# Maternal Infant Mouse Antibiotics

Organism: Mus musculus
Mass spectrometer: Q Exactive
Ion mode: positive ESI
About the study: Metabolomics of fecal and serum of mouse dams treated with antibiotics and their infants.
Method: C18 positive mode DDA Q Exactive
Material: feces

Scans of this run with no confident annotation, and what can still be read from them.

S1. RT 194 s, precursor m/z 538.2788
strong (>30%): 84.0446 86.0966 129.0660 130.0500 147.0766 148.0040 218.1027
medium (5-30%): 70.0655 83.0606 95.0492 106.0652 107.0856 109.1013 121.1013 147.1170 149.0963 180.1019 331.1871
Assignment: Likely Taurocholic acid, CC(CCC(=O)NCCS(=O)(=O)O)C1CCC2C3C(O)CC4CC(O)CCC4(C)C3CC(O)C12C or a close isomer (C26H45NO7S, [M+Na]+). Class: Steroids and steroid derivatives.
Assigned peaks: 70.0655: C4H8N+ | 84.0446: C4H6NO+ | 86.0966: C5H12N+ | 95.0492: C6H7O+ | 106.0652: C7H8N+ | 107.0856: C8H11+ | 109.1013: C8H13+ | 130.0500: C5H8NO3+ | 147.1170: C11H15+ | 149.0963: C10H13O+ | 180.1019: C10H14NO2+ | 218.1027: C9H16NO5+

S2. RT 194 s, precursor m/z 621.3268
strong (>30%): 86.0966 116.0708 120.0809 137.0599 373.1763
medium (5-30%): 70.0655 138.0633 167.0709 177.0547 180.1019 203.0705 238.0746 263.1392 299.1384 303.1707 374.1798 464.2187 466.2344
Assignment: Best ion formula, uncertain: C34H45N4O7+. A better scan would help confirm this.
Assigned peaks: 70.0655: C4H8N+ | 86.0966: C5H12N+ | 116.0708: C5H10NO2+ | 120.0809: C8H10N+ | 137.0599: C8H9O2+ | 167.0709: C9H11O3+ | 177.0547: C10H9O3+ | 180.1019: C10H14NO2+ | 203.0705: C12H11O3+ | 238.0746: C14H10N2O2+• | 263.1392: C14H19N2O3+ | 303.1707: C17H23N2O3+ | 373.1763: C20H25N2O5+ | 464.2187: C26H30N3O5+ | 466.2344: C26H32N3O5+

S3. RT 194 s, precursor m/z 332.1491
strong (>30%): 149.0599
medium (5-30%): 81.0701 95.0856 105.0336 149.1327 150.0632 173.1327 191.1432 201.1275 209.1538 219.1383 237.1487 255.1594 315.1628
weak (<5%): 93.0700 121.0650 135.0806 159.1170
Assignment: Best ion formula, uncertain: C18H22NO5+.
Assigned peaks: 81.0701: C6H9+ | 93.0700: C7H9+ | 95.0856: C7H11+ | 105.0336: C7H5O+ | 121.0650: C8H9O+ | 135.0806: C9H11O+ | 149.0599: C9H9O2+ | 149.1327: C11H17+ | 159.1170: C12H15+ | 173.1327: C13H17+ | 191.1432: C13H19O+ | 201.1275: C14H17O+ | 219.1383: C14H19O2+

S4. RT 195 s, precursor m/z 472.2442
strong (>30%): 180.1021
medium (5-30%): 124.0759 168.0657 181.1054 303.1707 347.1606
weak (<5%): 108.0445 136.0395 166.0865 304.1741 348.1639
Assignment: Best ion formula, uncertain: C25H34N3O6+. Another ion of the same compound would help confirm this.
Assigned peaks: 124.0759: C7H10NO+ | 168.0657: C8H10NO3+ | 180.1021: C10H14NO2+ | 303.1707: C17H23N2O3+ | 347.1606: C18H23N2O5+

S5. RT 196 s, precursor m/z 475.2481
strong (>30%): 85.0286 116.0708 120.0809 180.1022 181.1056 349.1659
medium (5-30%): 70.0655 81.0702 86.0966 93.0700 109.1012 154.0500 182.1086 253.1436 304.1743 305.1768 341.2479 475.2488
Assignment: Likely formula C22H38N2O7S ([M+H]+, ion C22H39N2O7S+). A better scan would help confirm this.
Possible structures for C22H38N2O7S [M+H]+ (probability): 0.11 CCCCCC=CC(CC(=O)OC(CC(=O)[O-])C[N+](C)(C)C)SCC(NC(C)=O)C(=O)O (in silico) | 0.89 other
Assigned peaks: 70.0655: C4H8N+ | 81.0702: C6H9+ | 85.0286: C4H5O2+ | 86.0966: C5H12N+ | 93.0700: C7H9+ | 109.1012: C8H13+ | 116.0708: C5H10NO2+ | 120.0809: C8H10N+ | 154.0500: C7H8NO3+ | 180.1022: C10H14NO2+ | 181.1056: C11H17S+ | 253.1436: C14H21O4+ | 349.1659: C19H25O6+ | 475.2488: precursor

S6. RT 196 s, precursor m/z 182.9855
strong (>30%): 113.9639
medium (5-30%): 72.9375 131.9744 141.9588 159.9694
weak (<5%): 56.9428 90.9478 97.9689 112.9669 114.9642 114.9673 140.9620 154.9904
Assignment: Reads as inorganic or metal-containing ion.

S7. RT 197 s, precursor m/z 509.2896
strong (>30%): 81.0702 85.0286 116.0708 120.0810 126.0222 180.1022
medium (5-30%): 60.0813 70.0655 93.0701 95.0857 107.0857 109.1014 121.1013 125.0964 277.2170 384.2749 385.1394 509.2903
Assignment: Likely formula C23H44N2O8S ([M+H]+, ion C23H45N2O8S+). A better scan would help confirm this.
Possible structures for C23H44N2O8S [M+H]+ (probability): 0.12 C[N+](C)(C)CC(CC(=O)[O-])OC(=O)CCCCCCCCCCCCC(=O)NCCS(=O)(=O)O (in silico) | 0.88 other
Assigned peaks: 60.0813: C3H10N+ | 70.0655: C4H8N+ | 81.0702: C6H9+ | 85.0286: C4H5O2+ | 93.0701: C7H9+ | 95.0857: C7H11+ | 107.0857: C8H11+ | 109.1014: C8H13+ | 116.0708: C5H10NO2+ | 120.0810: C8H10N+ | 125.0964: C8H13O+ | 126.0222: C2H8NO3S+ | 180.1022: C10H14NO2+ | 277.2170: C18H29O2+ | 384.2749: C21H38NO5+ | 509.2903: precursor

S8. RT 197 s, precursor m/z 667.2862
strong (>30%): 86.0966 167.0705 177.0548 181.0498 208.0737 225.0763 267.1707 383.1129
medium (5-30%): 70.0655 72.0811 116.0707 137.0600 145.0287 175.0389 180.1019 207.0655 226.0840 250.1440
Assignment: Best ion formula, uncertain: C35H43N2O11+. A better scan would help confirm this.
Assigned peaks: 70.0655: C4H8N+ | 72.0811: C4H10N+ | 86.0966: C5H12N+ | 116.0707: C5H10NO2+ | 137.0600: C8H9O2+ | 145.0287: C9H5O2+ | 167.0705: C9H11O3+ | 175.0389: C10H7O3+ | 177.0548: C10H9O3+ | 180.1019: C10H14NO2+ | 181.0498: C9H9O4+ | 207.0655: C11H11O4+ | 208.0737: C11H12O4+• | 225.0763: C11H13O5+ | 226.0840: C11H14O5+• | 250.1440: C14H20NO3+ | 267.1707: C14H23N2O3+ | 383.1129: C21H19O7+
